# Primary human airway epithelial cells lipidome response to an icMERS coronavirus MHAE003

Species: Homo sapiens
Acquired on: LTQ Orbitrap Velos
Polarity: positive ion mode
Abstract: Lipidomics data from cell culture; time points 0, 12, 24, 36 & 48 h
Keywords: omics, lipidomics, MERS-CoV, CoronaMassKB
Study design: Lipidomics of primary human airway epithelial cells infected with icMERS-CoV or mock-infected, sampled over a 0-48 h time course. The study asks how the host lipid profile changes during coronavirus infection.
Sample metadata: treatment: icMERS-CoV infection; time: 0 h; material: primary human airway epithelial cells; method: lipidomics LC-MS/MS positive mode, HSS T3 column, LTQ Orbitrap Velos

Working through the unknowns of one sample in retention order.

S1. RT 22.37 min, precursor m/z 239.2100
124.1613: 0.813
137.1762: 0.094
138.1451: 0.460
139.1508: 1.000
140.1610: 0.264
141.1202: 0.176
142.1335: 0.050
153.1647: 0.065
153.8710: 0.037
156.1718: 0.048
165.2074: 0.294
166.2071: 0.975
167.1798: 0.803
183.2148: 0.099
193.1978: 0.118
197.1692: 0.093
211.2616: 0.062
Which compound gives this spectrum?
The ion is C14H27N2O+. A better scan would help confirm this. Much of the strong signal is not assigned to this ion.

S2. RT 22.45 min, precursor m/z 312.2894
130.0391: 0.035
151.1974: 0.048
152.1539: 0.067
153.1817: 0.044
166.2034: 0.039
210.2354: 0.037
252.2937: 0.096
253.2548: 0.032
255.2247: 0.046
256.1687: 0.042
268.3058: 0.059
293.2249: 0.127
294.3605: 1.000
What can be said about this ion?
Best ion formula, uncertain: C19H38NO2+. Much of the strong signal is not assigned to this ion.

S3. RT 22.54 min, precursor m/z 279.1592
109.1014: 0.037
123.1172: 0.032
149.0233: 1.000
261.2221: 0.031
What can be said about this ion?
Tentatively Dibutyl phthalate, CCCCOC(=O)c1ccccc1C(=O)OCCCC or a related isomer (C16H22O4, [M+H]+). Class: Benzene and substituted derivatives.
Candidates for C16H22O4 [M+H]+, with the chance of each: Dibutyl phthalate, CCCCOC(=O)c1ccccc1C(=O)OCCCC 51% | Diisobutyl phthalate, CC(C)COC(=O)c1ccccc1C(=O)OCC(C)C 7% | MEHP, CCCCC(CC)COC(=O)c1ccccc1C(=O)O 5% | something else 37%
Peak assignments: m/z 149.0233 C8H5O3+

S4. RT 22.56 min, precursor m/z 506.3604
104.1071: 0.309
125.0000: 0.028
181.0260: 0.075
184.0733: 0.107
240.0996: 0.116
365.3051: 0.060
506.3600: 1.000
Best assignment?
C26H53NO6P+; most likely C26H52NO6P as [M+H]+. No structure assigned. Class: Glycerophospholipids.
Peak assignments: m/z 506.3600 C26H53NO6P+ precursor | m/z 365.3051 C23H41O3+ | m/z 240.0996 C8H19NO5P+ | m/z 184.0733 C5H15NO4P+ | m/z 181.0260 C5H10O5P+ | m/z 125.0000 C2H6O4P+ | m/z 104.1071 C5H14NO+

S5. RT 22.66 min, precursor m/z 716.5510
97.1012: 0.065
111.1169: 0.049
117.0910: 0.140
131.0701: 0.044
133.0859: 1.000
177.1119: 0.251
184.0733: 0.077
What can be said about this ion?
Tentatively CCCCCCCCCCCCCCOCCOCCOCCOCCOCCOCCOCCOCCOCCOCCOCCO or a related isomer (C36H74O12, [M+NH4]+). Class: Organooxygen compounds.
Candidates for C36H74O12 [M+NH4]+, with the chance of each: CCCCCCCCCCCCCCOCCOCCOCCOCCOCCOCCOCCOCCOCCOCCOCCO 52% | something else 48%
Peak assignments: m/z 177.1119 C8H17O4+ | m/z 133.0859 C6H13O3+ | m/z 131.0701 C6H11O3+ | m/z 117.0910 C6H13O2+ | m/z 111.1169 C8H15+ | m/z 97.1012 C7H13+

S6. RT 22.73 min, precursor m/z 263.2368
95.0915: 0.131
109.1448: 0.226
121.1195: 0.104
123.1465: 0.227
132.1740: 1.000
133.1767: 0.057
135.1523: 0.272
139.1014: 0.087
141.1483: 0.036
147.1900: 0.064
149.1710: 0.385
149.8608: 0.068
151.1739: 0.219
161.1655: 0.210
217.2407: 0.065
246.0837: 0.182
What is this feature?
The ion is C18H31O+. A better scan would help confirm this. Much of the strong signal is not assigned to this ion.

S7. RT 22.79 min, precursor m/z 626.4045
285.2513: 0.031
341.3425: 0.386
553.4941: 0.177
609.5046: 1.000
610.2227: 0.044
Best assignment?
The ion is C37H56NO7+. A better scan would help confirm this. Much of the strong signal is not assigned to this ion.

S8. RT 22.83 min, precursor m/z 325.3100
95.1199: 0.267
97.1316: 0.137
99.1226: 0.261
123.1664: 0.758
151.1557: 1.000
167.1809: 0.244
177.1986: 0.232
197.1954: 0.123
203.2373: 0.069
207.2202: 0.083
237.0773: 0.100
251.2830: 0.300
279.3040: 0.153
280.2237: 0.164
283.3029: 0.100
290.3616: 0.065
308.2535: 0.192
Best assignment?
The ion is C21H41O2+. A better scan would help confirm this. Much of the strong signal is not assigned to this ion.
